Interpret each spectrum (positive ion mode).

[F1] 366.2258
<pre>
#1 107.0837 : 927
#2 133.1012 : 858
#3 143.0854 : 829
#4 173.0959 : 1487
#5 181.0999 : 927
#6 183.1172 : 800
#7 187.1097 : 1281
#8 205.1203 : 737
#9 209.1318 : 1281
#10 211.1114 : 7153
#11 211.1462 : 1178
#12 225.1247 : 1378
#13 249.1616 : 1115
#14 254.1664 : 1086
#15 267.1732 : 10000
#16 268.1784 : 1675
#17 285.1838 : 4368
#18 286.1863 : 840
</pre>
Likely formula C20H28O5 ([M+NH4]+, ion C20H32NO5+). Retention 2.3 min.
Annotated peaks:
133.1012 = C10H13+
143.0854 = C11H11+
173.0959 = C12H13O+ (C8H19NO4 lost)
181.0999 = C14H13+ (C6H19NO5 lost)
183.1172 = C14H15+ (C6H17NO5 lost)
187.1097 = C13H15O+ (C7H17NO4 lost)
205.1203 = C13H17O2+ (C7H15NO3 lost)
249.1616 = C19H21+ (CH11NO5 lost)
254.1664 = C18H22O+•
267.1732 = C19H23O+ (CH9NO4 lost)
285.1838 = C19H25O2+ (CH7NO3 lost)
Structure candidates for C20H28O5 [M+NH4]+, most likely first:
0.08 CC(CO)c1cc2c(cc1O)C1(C)C(O)CCC(C)(C(=O)O)C1CC2
0.04 CC(O)(CO)c1ccc2c(c1)C(O)CC1C(C)(C(=O)O)CCCC21C (in silico)
0.88 something else

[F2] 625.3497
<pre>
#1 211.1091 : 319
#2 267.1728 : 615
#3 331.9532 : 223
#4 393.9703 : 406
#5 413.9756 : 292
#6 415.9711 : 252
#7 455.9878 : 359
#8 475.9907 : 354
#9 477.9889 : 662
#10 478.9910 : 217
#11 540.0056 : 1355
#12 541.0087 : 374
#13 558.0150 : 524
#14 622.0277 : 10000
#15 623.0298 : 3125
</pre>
Best ion formula, uncertain: C40H49O6+. A better scan would help confirm this. Much of the strong signal is not assigned to this ion. Retention 2.3 min.

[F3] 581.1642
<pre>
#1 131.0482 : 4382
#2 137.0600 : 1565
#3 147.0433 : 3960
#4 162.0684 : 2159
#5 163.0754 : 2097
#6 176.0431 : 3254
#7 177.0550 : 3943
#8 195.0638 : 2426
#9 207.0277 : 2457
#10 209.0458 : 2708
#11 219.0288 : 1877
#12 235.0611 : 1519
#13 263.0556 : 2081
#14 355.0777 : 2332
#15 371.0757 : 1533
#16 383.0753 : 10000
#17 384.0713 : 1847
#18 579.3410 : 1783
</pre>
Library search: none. Formula: undetermined. Small ions: 137.0600 C8H9O2+. Retention 2.4 min.

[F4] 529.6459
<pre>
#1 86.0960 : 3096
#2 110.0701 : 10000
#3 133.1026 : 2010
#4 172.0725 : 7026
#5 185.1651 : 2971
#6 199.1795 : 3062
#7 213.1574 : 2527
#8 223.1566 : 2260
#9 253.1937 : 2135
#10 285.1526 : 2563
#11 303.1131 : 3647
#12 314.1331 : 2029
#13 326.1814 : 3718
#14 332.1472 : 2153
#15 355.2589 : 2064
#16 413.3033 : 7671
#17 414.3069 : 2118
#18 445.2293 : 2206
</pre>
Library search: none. Formula: undetermined. Small ions: 110.0701 C5H8N3+, 86.0960 C5H12N+. Possible markers: 110.0701 (histidine immonium), 86.0960 (leucine or isoleucine immonium). Retention 2.6 min.

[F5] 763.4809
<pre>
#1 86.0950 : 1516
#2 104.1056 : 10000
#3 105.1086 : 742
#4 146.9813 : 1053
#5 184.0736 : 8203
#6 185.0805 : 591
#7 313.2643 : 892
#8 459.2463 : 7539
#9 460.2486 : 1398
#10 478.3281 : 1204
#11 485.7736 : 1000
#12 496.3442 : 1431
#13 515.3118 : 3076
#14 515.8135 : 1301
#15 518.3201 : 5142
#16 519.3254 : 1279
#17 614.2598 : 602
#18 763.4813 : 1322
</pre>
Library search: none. Formula: undetermined. Small ions: 104.1056 C5H14NO+, 86.0950 C5H12N+. Possible markers: 104.1056 (choline). Retention 3.7 min.

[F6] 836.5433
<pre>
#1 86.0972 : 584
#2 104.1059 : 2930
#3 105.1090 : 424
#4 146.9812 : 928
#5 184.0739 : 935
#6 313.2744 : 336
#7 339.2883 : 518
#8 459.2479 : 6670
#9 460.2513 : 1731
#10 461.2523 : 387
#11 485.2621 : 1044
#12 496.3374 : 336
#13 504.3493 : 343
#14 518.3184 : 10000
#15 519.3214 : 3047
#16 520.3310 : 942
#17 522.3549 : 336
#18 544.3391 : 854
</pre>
Best ion formula, uncertain: C46H79NO10P+. The call may need more than this one scan. Retention 3.7 min.
Annotated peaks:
184.0739 = C12H10NO+
339.2883 = C21H39O3+
485.2621 = C25H42O7P+
544.3391 = C28H51NO7P+

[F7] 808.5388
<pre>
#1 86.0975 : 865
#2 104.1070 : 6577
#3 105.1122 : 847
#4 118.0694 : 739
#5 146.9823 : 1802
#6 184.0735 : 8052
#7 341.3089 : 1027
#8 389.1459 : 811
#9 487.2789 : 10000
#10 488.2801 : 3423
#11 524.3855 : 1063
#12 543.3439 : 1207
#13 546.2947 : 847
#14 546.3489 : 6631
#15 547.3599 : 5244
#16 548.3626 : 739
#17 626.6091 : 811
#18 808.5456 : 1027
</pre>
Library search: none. Formula: undetermined. Small ions: 104.1070 C5H14NO+. Possible markers: 104.1070 (choline). Retention 4.4 min.

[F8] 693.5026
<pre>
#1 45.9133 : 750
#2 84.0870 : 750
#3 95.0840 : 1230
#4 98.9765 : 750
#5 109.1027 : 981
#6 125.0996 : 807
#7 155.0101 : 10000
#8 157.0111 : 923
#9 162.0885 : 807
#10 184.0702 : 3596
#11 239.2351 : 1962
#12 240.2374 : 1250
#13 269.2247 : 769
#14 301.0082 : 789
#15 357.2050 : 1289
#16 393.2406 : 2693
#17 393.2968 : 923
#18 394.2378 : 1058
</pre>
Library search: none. Formula: undetermined. Retention 4.5 min.

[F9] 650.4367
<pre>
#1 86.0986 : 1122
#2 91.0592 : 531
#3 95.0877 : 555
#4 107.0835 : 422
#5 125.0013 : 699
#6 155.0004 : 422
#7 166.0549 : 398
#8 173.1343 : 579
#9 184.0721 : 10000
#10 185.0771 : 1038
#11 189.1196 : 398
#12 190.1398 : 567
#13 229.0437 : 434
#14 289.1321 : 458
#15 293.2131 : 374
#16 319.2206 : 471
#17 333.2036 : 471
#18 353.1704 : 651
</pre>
Likely formula C33H64NO9P ([M+H]+, ion C33H65NO9P+). Class: Glycerophospholipids. Retention 4.9 min.
Annotated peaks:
184.0721 = C5H15NO4P+
333.2036 = C20H29O4+
353.1704 = C15H30O7P+

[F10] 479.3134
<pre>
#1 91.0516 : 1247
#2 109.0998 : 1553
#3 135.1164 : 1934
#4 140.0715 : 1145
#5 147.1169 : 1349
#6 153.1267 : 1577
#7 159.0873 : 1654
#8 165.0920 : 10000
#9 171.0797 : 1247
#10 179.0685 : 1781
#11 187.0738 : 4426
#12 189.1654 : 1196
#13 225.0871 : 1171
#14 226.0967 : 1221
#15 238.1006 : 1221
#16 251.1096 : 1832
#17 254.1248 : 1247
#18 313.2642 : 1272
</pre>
Best ion formula, uncertain: C29H44NaO4+. Retention 5.5 min.

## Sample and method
Sample origin: Mus musculus
Instrument: impact
Run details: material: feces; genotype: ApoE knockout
Project: ApoE-Knockout Mice Hypoxia Antibiotics
